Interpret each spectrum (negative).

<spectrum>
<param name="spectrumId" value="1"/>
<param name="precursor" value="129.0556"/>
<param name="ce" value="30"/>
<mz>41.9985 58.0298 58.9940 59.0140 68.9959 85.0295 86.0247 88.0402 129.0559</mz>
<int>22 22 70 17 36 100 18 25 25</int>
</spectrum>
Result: Ion formula C6H9O3-; adduct and structure open. The spectrum may be mixed. Eluted at 6.8 min.

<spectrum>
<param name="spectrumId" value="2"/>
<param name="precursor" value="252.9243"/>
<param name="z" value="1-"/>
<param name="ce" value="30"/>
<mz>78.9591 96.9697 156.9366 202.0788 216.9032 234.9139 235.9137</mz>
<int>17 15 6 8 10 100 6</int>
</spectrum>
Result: Reads as inorganic or metal-containing ion. Eluted at 6.8 min.

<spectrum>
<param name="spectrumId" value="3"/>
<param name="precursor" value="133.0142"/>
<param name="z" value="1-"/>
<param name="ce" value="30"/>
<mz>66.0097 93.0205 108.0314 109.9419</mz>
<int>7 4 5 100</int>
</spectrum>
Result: Tentative composition C4H5O5-. Much of the strong signal is not assigned to this ion. Eluted at 6.9 min.

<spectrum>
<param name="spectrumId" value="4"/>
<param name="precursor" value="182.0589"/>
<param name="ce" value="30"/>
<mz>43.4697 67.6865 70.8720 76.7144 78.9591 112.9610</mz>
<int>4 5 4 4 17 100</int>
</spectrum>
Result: Tentative composition C5H13NO4P-. Much of the strong signal is not assigned to this ion. The spectrum may be mixed. Eluted at 6.9 min.

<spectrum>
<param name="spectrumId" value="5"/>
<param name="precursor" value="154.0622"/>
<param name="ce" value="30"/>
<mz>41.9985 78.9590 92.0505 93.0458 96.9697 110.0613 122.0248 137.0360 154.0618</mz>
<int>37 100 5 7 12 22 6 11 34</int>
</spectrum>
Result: Ion formula C6H8N3O2-; adduct and structure open. A better scan would help confirm this. Eluted at 6.9 min.

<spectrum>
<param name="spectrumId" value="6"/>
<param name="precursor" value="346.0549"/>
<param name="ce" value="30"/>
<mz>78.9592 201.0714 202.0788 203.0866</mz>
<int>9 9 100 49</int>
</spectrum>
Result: Tentative composition C10H13N5O7P-. Much of the strong signal is not assigned to this ion. Eluted at 6.9 min.

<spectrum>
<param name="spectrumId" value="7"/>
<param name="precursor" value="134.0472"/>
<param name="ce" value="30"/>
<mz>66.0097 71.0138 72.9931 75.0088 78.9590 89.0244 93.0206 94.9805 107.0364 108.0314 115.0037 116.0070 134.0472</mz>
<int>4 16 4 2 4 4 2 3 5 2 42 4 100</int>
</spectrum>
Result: Ion formula C5H4N5-; adduct and structure open. Eluted at 6.9 min.

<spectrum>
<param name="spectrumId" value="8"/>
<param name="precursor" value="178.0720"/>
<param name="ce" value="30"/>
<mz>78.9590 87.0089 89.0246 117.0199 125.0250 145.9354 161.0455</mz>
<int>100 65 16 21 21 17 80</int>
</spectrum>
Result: Tentative composition C6H12NO5-. Another ion of the same compound would help confirm this. Eluted at 6.9 min.
Annotated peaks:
  161.0455: C6H9O5- (loss of NH3)
  125.0250: C6H5O3- (loss of 2 H2O + NH3)
  117.0199: C4H5O4- (loss of C2H7NO)
  89.0246: C3H5O3- (loss of C3H7NO2)
  87.0089: C3H3O3- (loss of C3H9NO2)

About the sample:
Mass spectrometer: Thermo Orbitrap Exploris 120
This injection: run type: pooled QC; chromatography: HILIC; ACQUITY UPLC BEH Amide (150 x 2.1 mm, 1.7 μm); material: Tumor cells
Title: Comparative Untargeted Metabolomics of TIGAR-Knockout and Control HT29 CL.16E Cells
